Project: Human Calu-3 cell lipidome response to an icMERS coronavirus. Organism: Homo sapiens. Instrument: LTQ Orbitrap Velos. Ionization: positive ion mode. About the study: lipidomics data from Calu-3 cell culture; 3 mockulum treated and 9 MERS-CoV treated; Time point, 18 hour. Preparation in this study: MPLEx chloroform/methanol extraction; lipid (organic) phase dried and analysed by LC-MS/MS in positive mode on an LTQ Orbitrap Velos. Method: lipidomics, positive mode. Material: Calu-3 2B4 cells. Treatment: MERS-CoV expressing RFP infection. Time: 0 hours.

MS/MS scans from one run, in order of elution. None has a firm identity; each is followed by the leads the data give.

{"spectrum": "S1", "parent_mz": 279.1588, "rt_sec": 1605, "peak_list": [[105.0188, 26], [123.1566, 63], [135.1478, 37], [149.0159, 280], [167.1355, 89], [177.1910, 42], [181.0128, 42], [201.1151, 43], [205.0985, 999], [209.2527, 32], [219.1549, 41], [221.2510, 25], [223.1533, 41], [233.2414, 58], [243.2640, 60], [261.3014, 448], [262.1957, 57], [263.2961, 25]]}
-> Composition C16H23O4+; not identified further. This scan alone may not settle the call. Much of the strong signal is not assigned to this ion.

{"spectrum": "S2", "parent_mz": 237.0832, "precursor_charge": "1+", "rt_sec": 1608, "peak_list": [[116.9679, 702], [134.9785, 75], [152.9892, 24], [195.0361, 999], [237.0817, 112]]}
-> Reads as calcium adduct ion (CaC8H21O3S+). Confidence 0.93.

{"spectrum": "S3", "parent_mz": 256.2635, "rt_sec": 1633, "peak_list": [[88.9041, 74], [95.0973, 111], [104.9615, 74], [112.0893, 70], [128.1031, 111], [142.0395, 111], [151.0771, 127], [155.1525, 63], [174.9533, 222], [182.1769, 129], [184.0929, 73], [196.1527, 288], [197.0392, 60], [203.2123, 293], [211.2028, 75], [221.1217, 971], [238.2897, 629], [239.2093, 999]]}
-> Tentative composition C16H34NO+. This scan alone may not settle the call.

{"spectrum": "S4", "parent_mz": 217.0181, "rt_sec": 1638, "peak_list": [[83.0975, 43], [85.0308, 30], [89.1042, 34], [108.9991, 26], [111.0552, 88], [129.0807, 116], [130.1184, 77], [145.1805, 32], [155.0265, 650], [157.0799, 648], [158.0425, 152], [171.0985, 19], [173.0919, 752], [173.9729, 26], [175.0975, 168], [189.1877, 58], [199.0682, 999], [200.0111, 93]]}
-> Unknown.

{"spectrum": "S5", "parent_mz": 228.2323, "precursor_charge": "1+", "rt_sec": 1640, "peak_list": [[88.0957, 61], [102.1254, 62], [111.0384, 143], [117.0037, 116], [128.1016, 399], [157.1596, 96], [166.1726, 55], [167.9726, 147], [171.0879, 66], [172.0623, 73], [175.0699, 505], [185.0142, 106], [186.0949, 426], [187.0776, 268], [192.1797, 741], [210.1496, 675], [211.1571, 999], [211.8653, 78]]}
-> Tentative composition C14H30NO+. This scan alone may not settle the call.

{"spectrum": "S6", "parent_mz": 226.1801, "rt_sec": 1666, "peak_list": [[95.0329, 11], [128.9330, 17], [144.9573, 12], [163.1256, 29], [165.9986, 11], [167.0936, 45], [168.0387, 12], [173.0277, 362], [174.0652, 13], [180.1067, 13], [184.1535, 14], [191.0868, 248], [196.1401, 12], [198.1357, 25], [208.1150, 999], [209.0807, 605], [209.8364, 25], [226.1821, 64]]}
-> Composition C13H24NO2+; not identified further. This scan alone may not settle the call. Much of the strong signal is not assigned to this ion.

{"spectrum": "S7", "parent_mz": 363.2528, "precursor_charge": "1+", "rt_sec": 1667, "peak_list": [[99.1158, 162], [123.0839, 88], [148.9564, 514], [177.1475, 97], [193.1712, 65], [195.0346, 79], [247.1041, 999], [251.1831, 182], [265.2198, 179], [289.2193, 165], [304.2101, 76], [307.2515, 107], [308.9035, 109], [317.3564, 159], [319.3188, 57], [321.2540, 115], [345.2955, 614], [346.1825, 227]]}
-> Composition C22H35O4+; not identified further. This scan alone may not settle the call.

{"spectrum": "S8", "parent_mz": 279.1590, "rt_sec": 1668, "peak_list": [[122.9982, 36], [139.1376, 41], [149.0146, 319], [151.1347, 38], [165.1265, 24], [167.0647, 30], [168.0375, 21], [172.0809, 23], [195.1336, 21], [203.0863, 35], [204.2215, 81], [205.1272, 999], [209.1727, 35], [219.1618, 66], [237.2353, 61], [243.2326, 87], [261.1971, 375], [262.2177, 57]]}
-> Tentative composition C16H23O4+. This scan alone may not settle the call. Much of the strong signal is not assigned to this ion.

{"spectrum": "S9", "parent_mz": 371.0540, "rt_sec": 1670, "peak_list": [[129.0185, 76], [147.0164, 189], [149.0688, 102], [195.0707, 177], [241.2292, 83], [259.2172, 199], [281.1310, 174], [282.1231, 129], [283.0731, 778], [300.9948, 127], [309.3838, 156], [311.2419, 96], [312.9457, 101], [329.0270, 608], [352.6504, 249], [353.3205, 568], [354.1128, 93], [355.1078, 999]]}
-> Likely metal adduct ion. This scan alone may not settle the call. Confidence 0.76.

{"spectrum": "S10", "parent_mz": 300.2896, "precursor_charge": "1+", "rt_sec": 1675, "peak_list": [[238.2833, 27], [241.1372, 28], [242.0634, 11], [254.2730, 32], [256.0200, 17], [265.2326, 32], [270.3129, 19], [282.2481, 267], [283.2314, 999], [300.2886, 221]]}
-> Composition C18H38NO2+; not identified further. This scan alone may not settle the call. Much of the strong signal is not assigned to this ion.

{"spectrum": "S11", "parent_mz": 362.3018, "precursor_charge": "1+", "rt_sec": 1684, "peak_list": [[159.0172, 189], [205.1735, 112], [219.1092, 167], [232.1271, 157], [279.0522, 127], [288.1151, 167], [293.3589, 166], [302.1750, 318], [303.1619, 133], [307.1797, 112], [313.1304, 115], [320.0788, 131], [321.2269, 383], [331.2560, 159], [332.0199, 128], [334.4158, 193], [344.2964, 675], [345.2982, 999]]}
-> Tentative composition C21H41NNaO2+. Another ion of the same compound would help confirm this.

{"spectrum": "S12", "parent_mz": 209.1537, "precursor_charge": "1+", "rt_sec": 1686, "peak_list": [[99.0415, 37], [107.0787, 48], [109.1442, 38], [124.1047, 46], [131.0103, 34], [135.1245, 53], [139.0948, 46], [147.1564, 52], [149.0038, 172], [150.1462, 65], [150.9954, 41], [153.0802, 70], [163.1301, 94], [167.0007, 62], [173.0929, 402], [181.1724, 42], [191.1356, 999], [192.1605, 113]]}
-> Composition C13H21O2+; not identified further. This scan alone may not settle the call. Much of the strong signal is not assigned to this ion.

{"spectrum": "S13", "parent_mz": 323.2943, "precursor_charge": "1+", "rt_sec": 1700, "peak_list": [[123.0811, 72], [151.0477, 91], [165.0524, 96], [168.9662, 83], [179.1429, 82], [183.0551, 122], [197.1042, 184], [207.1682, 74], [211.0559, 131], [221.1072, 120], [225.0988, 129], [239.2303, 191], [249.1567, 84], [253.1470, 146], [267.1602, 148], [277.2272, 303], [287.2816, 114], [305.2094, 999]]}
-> Composition C21H39O2+; not identified further. This scan alone may not settle the call. Much of the strong signal is not assigned to this ion.

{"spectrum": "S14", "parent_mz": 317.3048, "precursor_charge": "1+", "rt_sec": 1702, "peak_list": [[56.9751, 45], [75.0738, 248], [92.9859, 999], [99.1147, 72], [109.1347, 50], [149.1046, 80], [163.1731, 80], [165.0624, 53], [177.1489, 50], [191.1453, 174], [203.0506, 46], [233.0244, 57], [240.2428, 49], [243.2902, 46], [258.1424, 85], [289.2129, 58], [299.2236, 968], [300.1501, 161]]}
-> Tentative composition C19H41O3+. This scan alone may not settle the call. Much of the strong signal is not assigned to this ion.

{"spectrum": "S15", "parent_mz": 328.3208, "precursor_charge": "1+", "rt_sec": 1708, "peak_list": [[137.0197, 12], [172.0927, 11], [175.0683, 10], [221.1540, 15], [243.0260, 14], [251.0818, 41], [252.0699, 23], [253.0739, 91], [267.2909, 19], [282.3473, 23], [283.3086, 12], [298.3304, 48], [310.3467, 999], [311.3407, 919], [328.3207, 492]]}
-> Tentative composition C20H42NO2+. Much of the strong signal is not assigned to this ion.

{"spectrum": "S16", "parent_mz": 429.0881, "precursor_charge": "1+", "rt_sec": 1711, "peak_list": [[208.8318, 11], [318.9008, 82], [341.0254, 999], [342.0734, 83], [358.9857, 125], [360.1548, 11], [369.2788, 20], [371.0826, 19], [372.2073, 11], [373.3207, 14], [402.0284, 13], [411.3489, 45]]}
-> Likely siloxane background ion. This scan alone may not settle the call. Confidence 0.93.

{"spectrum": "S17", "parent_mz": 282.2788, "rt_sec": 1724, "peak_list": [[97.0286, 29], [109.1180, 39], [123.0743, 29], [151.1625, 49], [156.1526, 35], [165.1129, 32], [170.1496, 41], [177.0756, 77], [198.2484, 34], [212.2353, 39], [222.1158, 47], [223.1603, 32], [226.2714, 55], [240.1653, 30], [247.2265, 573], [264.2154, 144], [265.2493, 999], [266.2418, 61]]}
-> Tentative composition C18H36NO+.

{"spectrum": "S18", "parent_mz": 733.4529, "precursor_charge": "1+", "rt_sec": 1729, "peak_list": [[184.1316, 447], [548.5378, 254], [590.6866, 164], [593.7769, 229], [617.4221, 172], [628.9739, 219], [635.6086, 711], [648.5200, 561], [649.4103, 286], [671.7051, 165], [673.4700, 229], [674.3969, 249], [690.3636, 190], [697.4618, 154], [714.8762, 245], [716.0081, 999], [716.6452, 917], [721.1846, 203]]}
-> Tentative composition C41H65O11+. This scan alone may not settle the call. Much of the strong signal is not assigned to this ion.

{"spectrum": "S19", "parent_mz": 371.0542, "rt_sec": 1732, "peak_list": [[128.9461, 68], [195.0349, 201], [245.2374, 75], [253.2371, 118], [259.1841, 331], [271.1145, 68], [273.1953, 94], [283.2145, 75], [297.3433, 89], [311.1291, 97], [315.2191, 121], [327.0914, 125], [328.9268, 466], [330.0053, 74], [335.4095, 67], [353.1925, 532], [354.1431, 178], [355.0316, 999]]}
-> Likely metal adduct ion. This scan alone may not settle the call. Confidence 0.76.

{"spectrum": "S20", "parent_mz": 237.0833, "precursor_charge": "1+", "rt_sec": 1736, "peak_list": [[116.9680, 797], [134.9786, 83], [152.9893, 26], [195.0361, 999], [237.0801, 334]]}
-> Reads as calcium adduct ion (CaC8H21O3S+). Confidence 0.93.

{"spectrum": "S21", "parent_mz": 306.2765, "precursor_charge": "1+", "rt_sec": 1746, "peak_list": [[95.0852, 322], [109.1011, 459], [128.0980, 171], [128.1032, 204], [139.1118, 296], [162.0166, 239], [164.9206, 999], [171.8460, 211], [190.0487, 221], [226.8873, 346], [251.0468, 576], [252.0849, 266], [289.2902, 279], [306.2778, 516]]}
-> Tentative composition C18H37NNaO+. Another ion of the same compound would help confirm this. Much of the strong signal is not assigned to this ion.

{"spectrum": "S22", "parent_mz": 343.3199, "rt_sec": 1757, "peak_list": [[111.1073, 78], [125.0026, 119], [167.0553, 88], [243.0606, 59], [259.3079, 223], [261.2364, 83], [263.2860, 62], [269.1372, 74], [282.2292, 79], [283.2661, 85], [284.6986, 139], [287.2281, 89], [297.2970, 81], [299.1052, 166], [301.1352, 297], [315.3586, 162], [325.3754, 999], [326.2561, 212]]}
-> Tentative composition C21H43O3+. This scan alone may not settle the call. Much of the strong signal is not assigned to this ion.

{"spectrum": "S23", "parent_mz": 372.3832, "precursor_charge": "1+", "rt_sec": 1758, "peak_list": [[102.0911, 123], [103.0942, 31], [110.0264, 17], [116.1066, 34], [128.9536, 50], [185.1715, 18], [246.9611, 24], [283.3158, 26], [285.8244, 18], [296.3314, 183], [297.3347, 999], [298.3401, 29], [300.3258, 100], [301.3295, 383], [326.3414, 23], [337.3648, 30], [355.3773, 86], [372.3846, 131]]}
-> Tentative composition C23H50NO2+. Much of the strong signal is not assigned to this ion.

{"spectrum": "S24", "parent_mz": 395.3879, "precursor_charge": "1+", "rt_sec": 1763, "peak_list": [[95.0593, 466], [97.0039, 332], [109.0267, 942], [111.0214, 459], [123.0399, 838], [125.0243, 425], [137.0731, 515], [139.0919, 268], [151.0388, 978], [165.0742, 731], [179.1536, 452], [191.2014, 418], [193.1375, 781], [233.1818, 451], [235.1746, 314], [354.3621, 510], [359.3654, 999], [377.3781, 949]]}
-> Tentative composition C26H51O2+. Much of the strong signal is not assigned to this ion.

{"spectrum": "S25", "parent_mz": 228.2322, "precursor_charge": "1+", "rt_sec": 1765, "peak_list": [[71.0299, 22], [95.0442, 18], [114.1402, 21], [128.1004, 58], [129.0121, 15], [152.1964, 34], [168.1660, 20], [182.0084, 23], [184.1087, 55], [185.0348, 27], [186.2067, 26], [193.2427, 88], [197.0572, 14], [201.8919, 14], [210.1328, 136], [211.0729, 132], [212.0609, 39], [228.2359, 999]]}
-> No annotation.
